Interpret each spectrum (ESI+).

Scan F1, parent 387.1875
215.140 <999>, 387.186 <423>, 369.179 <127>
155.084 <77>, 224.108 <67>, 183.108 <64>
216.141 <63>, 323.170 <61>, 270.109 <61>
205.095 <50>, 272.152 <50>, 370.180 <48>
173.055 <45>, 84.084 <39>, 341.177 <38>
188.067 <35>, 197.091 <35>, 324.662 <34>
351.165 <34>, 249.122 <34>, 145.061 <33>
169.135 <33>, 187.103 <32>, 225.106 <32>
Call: Best ion formula, uncertain: C16H27N4O7+. It comes off at 135 s.
Chance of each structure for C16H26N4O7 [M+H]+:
- CCCC(NC(=O)C1CCCN1C(=O)C(CC(=O)O)NC(=O)CN)C(=O)O (in silico) 5%
- CC(C)C(NC(=O)C1CCCN1C(=O)CNC(=O)C(N)CC(=O)O)C(=O)O (in silico) 3%
- CC(C)C(NC(=O)C1CCCN1C(=O)C(CC(=O)O)NC(=O)CN)C(=O)O (in silico) 3%
- none of these 89%
Peak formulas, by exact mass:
- 173.055 = C6H9N2O4+
- 183.108 = C4H15N4O4+
- 215.140 = C10H19N2O3+ (loss of C6H8N2O4)
- 270.109 = C11H16N3O5+ (loss of C5H11NO2)
- 323.170 = C15H23N4O4+ (loss of CH2O2 + H2O)
- 387.186 = precursor

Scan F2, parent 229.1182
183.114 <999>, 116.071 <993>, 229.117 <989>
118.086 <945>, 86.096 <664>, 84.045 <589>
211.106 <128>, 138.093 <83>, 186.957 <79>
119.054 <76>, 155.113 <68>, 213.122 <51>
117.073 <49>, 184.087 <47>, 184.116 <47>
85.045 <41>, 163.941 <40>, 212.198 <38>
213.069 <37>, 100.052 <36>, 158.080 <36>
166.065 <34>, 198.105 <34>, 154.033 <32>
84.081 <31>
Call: Ion C10H17N2O4+, likely [M+H]+ of C10H16N2O4; structure open. A better scan would help confirm this. It comes off at 138 s.
Chance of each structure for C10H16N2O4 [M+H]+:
- Pyroglutamylvaline, CC(C)C(NC(=O)C1CCC(=O)N1)C(=O)O 28%
- 3-(3,6-dioxo-5-propan-2-ylpiperazin-2-yl)propanoic acid, CC(C)C1NC(=O)C(CCC(=O)O)NC1=O 10%
- none of these 62%
Peak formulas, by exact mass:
- 84.045 = C4H6NO+ (loss of C6H11NO3)
- 86.096 = C5H12N+ (loss of C5H5NO4)
- 116.071 = C5H10NO2+ (loss of C5H7NO2)
- 118.086 = C5H12NO2+ (loss of C5H5NO2)
- 211.106 = C10H15N2O3+ (loss of H2O)
- 229.117 = precursor

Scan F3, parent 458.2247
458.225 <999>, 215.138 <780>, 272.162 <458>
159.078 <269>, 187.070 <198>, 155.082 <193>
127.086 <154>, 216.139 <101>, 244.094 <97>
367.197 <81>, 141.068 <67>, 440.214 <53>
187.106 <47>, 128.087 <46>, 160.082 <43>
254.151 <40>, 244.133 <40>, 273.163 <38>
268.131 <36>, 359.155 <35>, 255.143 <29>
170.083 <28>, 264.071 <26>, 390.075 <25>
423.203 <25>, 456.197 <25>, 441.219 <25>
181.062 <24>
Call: Best ion formula, uncertain: C19H32N5O8+. It comes off at 141 s.
Peak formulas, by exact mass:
- 127.086 = C6H11N2O+
- 155.082 = C7H11N2O2+
- 159.078 = C9H9N3+•
- 187.070 = C7H11N2O4+
- 215.138 = C10H19N2O3+
- 216.139 = C14H18NO+
- 244.133 = C15H18NO2+
- 268.131 = C17H18NO2+ (loss of C2H14N4O6)
- 359.155 = C14H23N4O7+ (loss of C5H9NO)
- 367.197 = C17H27N4O5+ (loss of C2H5NO3)
- 440.214 = C19H30N5O7+ (loss of H2O)
- 458.225 = precursor

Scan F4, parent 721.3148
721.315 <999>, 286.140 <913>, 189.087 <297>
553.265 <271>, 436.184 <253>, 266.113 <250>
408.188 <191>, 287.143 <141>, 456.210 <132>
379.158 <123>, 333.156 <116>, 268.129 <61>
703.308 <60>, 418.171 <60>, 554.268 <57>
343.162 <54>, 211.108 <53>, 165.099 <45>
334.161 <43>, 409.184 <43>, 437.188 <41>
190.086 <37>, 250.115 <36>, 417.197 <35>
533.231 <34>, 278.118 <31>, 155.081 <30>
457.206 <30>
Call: Ion C31H45N8O12+, likely [M+H]+ of C31H44N8O12; structure open. It comes off at 142 s.
Chance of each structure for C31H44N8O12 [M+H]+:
- O=C(O)CNC(=O)C1CC(O)CN1C(=O)C1CCCN1C(=O)CNC(=O)C1CC(O)CN1C(=O)C1CCCN1C(=O)CNC(=O)C1CCC(=O)N1 (in silico) 10%
- none of these 90%
Peak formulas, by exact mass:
- 190.086 = C11H12NO2+
- 721.315 = precursor

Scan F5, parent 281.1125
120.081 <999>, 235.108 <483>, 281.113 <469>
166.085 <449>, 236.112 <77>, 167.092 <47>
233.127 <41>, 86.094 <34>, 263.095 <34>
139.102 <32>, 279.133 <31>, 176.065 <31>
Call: Ion C13H17N2O5+, likely [M+H]+ of C13H16N2O5; structure open. A better scan would help confirm this. It comes off at 144 s.
Chance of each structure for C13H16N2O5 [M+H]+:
- Asp-Phe, NC(CC(=O)O)C(=O)NC(Cc1ccccc1)C(=O)O 23%
- H-phe-asp-oh, NC(Cc1ccccc1)C(=O)NC(CC(=O)O)C(=O)O 12%
- beta-aspartyl-phenylalanine, NC(CC(=O)NC(Cc1ccccc1)C(=O)O)C(=O)O 10%
- COC(=O)NCC(=O)NC(Cc1ccccc1)C(=O)O 3%
- none of these 52%
Peak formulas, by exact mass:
- 120.081 = C8H10N+ (loss of C5H7NO5)
- 166.085 = C9H12NO2+ (loss of C4H5NO3)
- 235.108 = C12H15N2O3+ (loss of CH2O2)
- 281.113 = precursor

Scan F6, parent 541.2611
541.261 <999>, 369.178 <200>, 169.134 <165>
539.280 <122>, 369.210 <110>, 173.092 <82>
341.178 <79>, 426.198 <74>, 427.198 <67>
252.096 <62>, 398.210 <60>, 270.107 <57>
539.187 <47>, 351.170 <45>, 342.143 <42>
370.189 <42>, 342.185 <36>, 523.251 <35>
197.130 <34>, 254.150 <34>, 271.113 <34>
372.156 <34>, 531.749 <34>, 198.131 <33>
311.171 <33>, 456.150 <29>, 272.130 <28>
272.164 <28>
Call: Ion C23H37N6O9+, likely [M+H]+ of C23H36N6O9; structure open. A better scan would help confirm this. It comes off at 149 s.
Peak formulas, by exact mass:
- 173.092 = C7H13N2O3+
- 252.096 = C11H14N3O4+
- 254.150 = C12H20N3O3+
- 271.113 = C8H19N2O8+
- 272.130 = C19H16N2+•
- 272.164 = C17H22NO2+
- 311.171 = C14H23N4O4+
- 342.143 = C15H22N2O7+•
- 351.170 = C21H23N2O3+ (loss of C2H14N4O6)
- 369.178 = C21H25N2O4+ (loss of C2H12N4O5)
- 370.189 = C21H26N2O4+•
- 426.198 = C18H28N5O7+ (loss of C5H9NO2)
- 427.198 = C22H27N4O5+ (loss of CH10N2O4)
- 523.251 = C23H35N6O8+ (loss of H2O)
- 541.261 = precursor

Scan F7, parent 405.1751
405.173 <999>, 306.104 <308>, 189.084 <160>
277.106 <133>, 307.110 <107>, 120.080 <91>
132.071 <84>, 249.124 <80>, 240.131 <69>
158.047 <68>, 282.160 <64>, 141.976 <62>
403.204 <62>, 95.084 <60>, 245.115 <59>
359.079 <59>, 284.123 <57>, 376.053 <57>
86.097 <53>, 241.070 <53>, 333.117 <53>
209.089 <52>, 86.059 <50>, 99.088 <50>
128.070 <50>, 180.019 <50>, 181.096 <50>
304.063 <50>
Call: Ion C17H26N4NaO6+, likely [M+Na]+ of C17H26N4O6; structure open. This ion alone may not settle the call. It comes off at 152 s.
Peak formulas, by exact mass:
- 86.097 = C5H12N+
- 120.080 = C8H10N+
- 128.070 = C6H10NO2+
- 141.976 = C4NO5+
- 158.047 = C9H6N2O+•
- 181.096 = C9H13N2O2+
- 189.084 = C5H14N2NaO4+
- 209.089 = C8H14N2NaO3+ (loss of C9H12N2O3)
- 240.131 = C9H19N3NaO3+ (loss of C8H7NO3)
- 241.070 = C11H13O6+ (loss of C6H13N4Na)
- 284.123 = C12H18N3O5+ (loss of C5H8NNaO)
- 306.104 = C12H17N3NaO5+ (loss of C5H9NO)
- 405.173 = precursor

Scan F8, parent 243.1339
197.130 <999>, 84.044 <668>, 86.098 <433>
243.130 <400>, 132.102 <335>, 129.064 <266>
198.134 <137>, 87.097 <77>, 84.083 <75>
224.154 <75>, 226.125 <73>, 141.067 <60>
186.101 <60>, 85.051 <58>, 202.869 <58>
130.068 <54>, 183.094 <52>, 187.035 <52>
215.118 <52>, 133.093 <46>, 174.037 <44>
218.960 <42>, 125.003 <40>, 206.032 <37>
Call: Composition C11H19N2O4+; not identified further. A better scan would help confirm this. It comes off at 158 s.

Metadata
Source: Homo sapiens
Instrument: maXis
Preparation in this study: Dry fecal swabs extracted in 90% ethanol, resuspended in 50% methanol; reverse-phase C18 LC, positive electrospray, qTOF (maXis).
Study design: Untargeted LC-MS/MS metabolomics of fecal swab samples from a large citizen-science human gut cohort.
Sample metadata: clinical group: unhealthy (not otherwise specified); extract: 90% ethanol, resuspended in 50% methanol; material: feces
Dataset: AmericanGut3K dataset
